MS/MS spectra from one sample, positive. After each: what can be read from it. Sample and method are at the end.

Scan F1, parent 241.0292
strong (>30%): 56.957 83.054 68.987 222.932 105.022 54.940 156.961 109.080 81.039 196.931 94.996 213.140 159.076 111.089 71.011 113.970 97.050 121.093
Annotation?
Formula: undetermined. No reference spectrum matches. tR 58.1 min.

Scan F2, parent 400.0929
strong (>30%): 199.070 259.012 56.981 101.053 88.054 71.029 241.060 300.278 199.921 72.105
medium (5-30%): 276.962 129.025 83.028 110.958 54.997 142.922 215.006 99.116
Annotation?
Formula: undetermined. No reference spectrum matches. tR 58.1 min.

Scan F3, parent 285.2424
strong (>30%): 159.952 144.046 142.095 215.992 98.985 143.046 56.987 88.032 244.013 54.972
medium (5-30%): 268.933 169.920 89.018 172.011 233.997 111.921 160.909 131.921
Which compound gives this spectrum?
Best ion formula, uncertain: C17H33O3+. Some main peaks are unassigned, so the spectrum may be mixed. tR 58.1 min.

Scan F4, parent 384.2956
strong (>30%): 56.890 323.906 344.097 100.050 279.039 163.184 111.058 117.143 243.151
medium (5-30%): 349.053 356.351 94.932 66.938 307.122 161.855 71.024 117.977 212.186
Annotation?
Formula: undetermined. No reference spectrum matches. tR 58.1 min.

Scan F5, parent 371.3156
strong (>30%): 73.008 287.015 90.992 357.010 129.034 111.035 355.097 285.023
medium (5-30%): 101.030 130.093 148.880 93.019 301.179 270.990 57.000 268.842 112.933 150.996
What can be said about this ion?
Best ion formula, uncertain: C22H43O4+. This ion alone may not settle the call. Some main peaks are unassigned, so the spectrum may be mixed. tR 58.1 min.

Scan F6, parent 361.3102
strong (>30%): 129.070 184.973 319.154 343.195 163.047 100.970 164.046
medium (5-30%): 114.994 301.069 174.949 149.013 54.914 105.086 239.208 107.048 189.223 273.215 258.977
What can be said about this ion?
Formula: undetermined. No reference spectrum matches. tR 58.1 min.

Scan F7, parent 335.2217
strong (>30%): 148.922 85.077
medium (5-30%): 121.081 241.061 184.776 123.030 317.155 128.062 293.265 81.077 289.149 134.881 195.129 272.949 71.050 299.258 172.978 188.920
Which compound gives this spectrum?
Best ion formula, uncertain: C20H31O4+. tR 58.1 min.

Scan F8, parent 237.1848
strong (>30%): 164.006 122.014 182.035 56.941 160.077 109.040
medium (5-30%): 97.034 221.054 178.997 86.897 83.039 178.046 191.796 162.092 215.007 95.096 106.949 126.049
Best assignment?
Best ion formula, uncertain: C15H25O2+. Some main peaks are unassigned, so the spectrum may be mixed. tR 58.1 min.

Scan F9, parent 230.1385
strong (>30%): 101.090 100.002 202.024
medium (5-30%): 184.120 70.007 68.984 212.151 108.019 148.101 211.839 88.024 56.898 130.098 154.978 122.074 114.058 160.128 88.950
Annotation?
Best ion formula, uncertain: C11H20NO4+. tR 58.1 min.

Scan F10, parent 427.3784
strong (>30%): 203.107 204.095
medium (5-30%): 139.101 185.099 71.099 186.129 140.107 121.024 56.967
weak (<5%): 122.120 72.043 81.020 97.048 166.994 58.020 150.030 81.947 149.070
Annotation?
The ion is C26H51O4+. This scan alone may not settle the call. tR 58.1 min.

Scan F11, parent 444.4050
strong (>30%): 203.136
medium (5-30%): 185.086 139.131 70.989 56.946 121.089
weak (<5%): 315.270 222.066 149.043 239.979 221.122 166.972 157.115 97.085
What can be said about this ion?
The ion is C26H54NO4+. This scan alone may not settle the call. Some main peaks are unassigned, so the spectrum may be mixed. tR 58.1 min.

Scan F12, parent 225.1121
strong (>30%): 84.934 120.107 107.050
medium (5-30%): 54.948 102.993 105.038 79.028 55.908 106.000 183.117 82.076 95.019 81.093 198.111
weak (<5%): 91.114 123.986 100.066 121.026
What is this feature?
The ion is C12H17O4+. This scan alone may not settle the call. Some main peaks are unassigned, so the spectrum may be mixed. tR 58.1 min.

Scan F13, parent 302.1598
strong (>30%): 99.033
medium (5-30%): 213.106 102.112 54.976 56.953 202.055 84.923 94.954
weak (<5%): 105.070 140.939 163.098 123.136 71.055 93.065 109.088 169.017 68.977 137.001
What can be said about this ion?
The ion is C14H24NO6+. This scan alone may not settle the call. Some main peaks are unassigned, so the spectrum may be mixed. tR 58.1 min.

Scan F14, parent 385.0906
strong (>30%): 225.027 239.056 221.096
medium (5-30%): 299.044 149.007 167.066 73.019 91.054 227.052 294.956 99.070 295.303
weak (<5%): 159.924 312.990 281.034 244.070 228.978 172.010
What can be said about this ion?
Likely siloxane background ion. This scan alone may not settle the call. Estimated probability 0.93. tR 58.1 min.

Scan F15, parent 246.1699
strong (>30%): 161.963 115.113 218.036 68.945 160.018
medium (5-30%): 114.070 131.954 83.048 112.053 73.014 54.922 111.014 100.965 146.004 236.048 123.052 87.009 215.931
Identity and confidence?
Best ion formula, uncertain: C12H24NO4+. Some main peaks are unassigned, so the spectrum may be mixed. tR 58.1 min.

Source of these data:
Organism or sample type: Homo sapiens
MS platform: Orbitrap Eclipse
Preparation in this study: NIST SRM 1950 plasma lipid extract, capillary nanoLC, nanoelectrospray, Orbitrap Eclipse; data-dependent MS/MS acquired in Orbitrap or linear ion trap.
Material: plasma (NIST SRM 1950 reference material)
Method: MS/MS in quadrupole linear ion trap
Dataset: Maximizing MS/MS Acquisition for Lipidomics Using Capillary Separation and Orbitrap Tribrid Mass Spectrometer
